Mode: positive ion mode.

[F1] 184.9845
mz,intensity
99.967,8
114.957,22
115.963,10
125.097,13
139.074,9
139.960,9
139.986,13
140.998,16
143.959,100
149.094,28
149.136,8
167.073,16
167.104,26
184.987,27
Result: Likely inorganic or metal-containing ion. Estimated probability 0.80. Retention 11.2 min.

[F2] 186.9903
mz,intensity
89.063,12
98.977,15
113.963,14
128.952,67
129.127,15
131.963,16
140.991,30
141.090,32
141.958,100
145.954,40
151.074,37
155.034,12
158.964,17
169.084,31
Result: Likely inorganic or metal-containing ion. A better scan would help confirm this. Estimated probability 0.78. Retention 11.3 min.

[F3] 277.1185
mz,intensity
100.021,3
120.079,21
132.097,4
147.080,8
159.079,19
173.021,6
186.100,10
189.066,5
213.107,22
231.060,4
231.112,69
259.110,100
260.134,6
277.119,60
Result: Likely formula C14H16N2O4 ([M+H]+, ion C14H17N2O4+). Estimated probability 0.71. Retention 11.3 min.
Fragment ions: 147.080 = C10H11O+ | 189.066 = C10H9N2O2+ (C4H8O2 lost) | 231.112 = C13H15N2O2+ (CH2O2 lost) | 259.110 = C14H15N2O3+ (H2O lost) | 277.119 = precursor

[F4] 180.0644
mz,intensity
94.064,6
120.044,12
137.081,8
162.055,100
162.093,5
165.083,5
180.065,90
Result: Likely formula C9H9NO3 ([M+H]+, ion C9H10NO3+). Estimated probability 0.80. Retention 11.3 min.
Fragment ions: 94.064 = C6H8N+ (C3H2O3 lost) | 120.044 = C7H6NO+ (C2H4O2 lost) | 162.055 = C9H8NO2+ (H2O lost) | 180.065 = precursor

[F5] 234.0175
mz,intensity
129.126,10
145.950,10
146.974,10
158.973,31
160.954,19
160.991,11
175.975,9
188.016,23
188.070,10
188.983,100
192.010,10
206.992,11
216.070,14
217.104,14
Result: Likely inorganic or metal-containing ion. Estimated probability 0.80. Retention 11.3 min.

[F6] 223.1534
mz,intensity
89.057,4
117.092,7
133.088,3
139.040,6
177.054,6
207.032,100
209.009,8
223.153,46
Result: Likely siloxane background ion. Estimated probability 0.95. Retention 11.3 min.

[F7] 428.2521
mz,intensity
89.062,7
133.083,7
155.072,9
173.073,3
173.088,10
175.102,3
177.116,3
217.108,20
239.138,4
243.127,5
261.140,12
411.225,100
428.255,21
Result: Likely formula C18H34O10 ([M+NH4]+, ion C18H38NO10+). Estimated probability 0.85. Retention 11.4 min.
Possible structures for C18H34O10 [M+NH4]+ (probability): OCCOCCOCCOCCOCCOC1COC2C(OCCO)COC12 (in silico), p=0.07 | OCCOCCOCCOCCOCCOCCOC1COC2C(O)COC12 (in silico), p=0.05 | something else, p=0.88
Fragment ions: 155.072 = C8H11O3+ | 217.108 = C10H17O5+ | 411.225 = C18H35O10+ (NH3 lost) | 428.255 = precursor

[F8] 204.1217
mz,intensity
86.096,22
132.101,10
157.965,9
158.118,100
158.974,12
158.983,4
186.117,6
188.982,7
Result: Ion formula probably C9H18NO4+. A better scan would help confirm this. Estimated probability 0.73. Retention 11.4 min.
Fragment ions: 86.096 = C5H12N+ | 132.101 = C6H14NO2+ (C3H4O2 lost) | 158.118 = C8H16NO2+ (CH2O2 lost)

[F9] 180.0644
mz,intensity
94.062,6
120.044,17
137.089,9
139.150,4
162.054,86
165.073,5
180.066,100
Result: Likely formula C9H9NO3 ([M+H]+, ion C9H10NO3+). Estimated probability 0.81. Retention 11.4 min.
Fragment ions: 120.044 = C7H6NO+ (C2H4O2 lost) | 162.054 = C9H8NO2+ (H2O lost) | 180.066 = precursor

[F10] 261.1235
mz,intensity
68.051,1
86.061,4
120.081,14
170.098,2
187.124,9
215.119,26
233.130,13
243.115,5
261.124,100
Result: Likely cyclo(-L-Phe-D-6-Hyp), O=C1C(Cc2ccccc2)N=C(O)C2(O)CCCN12 or a close isomer (C14H16N2O3, [M+H]+). Likely class: Carboxylic acids and derivatives. Estimated probability 0.73. Retention 11.4 min.
Possible structures for C14H16N2O3 [M+H]+ (probability): cyclo(Phe-4-Hyp), O=C1C(Cc2ccccc2)N=C(O)C2CC(O)CN12, p=0.30 | cyclo(-L-Phe-D-6-Hyp), O=C1C(Cc2ccccc2)N=C(O)C2(O)CCCN12, p=0.22 | O=C1NC(Cc2ccccc2)C(=O)N2CCC(O)C12, p=0.08 | 3S-hydroxylcyclo(S-Pro-S-Phe), O=C1NC(Cc2ccccc2)C(=O)N2C(O)CCC12, p=0.06 | something else, p=0.34
Fragment ions: 68.051 = C4H6N+ | 86.061 = C4H8NO+ | 120.081 = C8H10N+ | 170.098 = C12H12N+ (C2H5NO3 lost) | 187.124 = C12H15N2+ (C2H2O3 lost) | 215.119 = C13H15N2O+ (CH2O2 lost) | 233.130 = C13H17N2O2+ (CO lost) | 243.115 = C14H15N2O2+ (H2O lost) | 261.124 = precursor

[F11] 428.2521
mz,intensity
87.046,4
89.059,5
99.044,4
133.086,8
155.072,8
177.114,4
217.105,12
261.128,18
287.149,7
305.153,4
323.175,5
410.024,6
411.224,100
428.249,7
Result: Likely formula C18H34O10 ([M+NH4]+, ion C18H38NO10+). Estimated probability 0.86. Retention 11.4 min.
Possible structures for C18H34O10 [M+NH4]+ (probability): OCCOCCOCCOCCOCCOC1COC2C(OCCO)COC12 (in silico), p=0.07 | OCCOCCOCCOCCOCCOCCOC1COC2C(O)COC12 (in silico), p=0.05 | something else, p=0.88
Fragment ions: 89.059 = C4H9O2+ | 133.086 = C6H13O3+ | 155.072 = C8H11O3+ | 177.114 = C8H17O4+ | 217.105 = C10H17O5+ | 411.224 = C18H35O10+ (NH3 lost) | 428.249 = precursor

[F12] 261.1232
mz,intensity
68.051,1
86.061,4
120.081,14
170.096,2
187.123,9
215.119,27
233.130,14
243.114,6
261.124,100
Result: Likely cyclo(-L-Phe-D-6-Hyp), O=C1C(Cc2ccccc2)N=C(O)C2(O)CCCN12 or a close isomer (C14H16N2O3, [M+H]+). Likely class: Carboxylic acids and derivatives. Estimated probability 0.73. Retention 11.4 min.
Possible structures for C14H16N2O3 [M+H]+ (probability): cyclo(Phe-4-Hyp), O=C1C(Cc2ccccc2)N=C(O)C2CC(O)CN12, p=0.30 | cyclo(-L-Phe-D-6-Hyp), O=C1C(Cc2ccccc2)N=C(O)C2(O)CCCN12, p=0.22 | O=C1NC(Cc2ccccc2)C(=O)N2CCC(O)C12, p=0.08 | 3S-hydroxylcyclo(S-Pro-S-Phe), O=C1NC(Cc2ccccc2)C(=O)N2C(O)CCC12, p=0.06 | something else, p=0.34
Fragment ions: 86.061 = C4H8NO+ | 120.081 = C8H10N+ | 170.096 = C12H12N+ (C2H5NO3 lost) | 187.123 = C12H15N2+ (C2H2O3 lost) | 215.119 = C13H15N2O+ (CH2O2 lost) | 233.130 = C13H17N2O2+ (CO lost) | 243.114 = C14H15N2O2+ (H2O lost) | 261.124 = precursor

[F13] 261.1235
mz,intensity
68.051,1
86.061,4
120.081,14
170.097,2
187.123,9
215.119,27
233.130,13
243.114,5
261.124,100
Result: Likely cyclo(-L-Phe-D-6-Hyp), O=C1C(Cc2ccccc2)N=C(O)C2(O)CCCN12 or a close isomer (C14H16N2O3, [M+H]+). Likely class: Carboxylic acids and derivatives. Estimated probability 0.73. Retention 11.5 min.
Possible structures for C14H16N2O3 [M+H]+ (probability): cyclo(Phe-4-Hyp), O=C1C(Cc2ccccc2)N=C(O)C2CC(O)CN12, p=0.30 | cyclo(-L-Phe-D-6-Hyp), O=C1C(Cc2ccccc2)N=C(O)C2(O)CCCN12, p=0.22 | O=C1NC(Cc2ccccc2)C(=O)N2CCC(O)C12, p=0.08 | 3S-hydroxylcyclo(S-Pro-S-Phe), O=C1NC(Cc2ccccc2)C(=O)N2C(O)CCC12, p=0.06 | something else, p=0.34
Fragment ions: 68.051 = C4H6N+ | 86.061 = C4H8NO+ | 120.081 = C8H10N+ | 170.097 = C12H12N+ (C2H5NO3 lost) | 187.123 = C12H15N2+ (C2H2O3 lost) | 215.119 = C13H15N2O+ (CH2O2 lost) | 233.130 = C13H17N2O2+ (CO lost) | 243.114 = C14H15N2O2+ (H2O lost) | 261.124 = precursor

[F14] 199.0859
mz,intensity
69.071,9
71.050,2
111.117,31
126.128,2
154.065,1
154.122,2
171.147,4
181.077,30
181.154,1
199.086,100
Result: Likely formula C12H10N2O ([M+H]+, ion C12H11N2O+). Retention 11.5 min.

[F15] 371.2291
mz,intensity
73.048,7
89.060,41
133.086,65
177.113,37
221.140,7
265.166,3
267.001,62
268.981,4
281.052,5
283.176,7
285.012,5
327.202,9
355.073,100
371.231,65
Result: Likely siloxane background ion. Estimated probability 0.95. Retention 11.5 min.

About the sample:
Source: Aspergillus sydowii
Instrument: TripleTOF 5600
Material: culture supernatant
Time: 4 days
Strain: EXF-12860
Method: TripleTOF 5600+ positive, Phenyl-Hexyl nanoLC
Treatment: 5.13 M NaCl
Study: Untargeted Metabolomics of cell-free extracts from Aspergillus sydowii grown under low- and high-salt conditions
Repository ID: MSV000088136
